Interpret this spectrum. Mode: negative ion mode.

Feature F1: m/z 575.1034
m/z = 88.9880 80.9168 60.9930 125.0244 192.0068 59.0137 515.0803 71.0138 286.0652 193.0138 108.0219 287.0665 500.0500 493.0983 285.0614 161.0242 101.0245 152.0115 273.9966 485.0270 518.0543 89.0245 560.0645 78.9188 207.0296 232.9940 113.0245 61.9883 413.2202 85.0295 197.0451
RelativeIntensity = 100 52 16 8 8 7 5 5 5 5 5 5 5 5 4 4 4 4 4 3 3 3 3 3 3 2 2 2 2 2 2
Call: Low-mass fragments fit 125.0244 C6H5O3-, 71.0138 C3H3O2-, 59.0137 C2H3O2-. No formula scored well. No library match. Energy setting: 27.5.

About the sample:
Species named by the depositors: Ardisia japonica
Instrument: Q Exactive
Project: Reference metabolome of Ardisia japonica, several tissues, redundant spectra removed
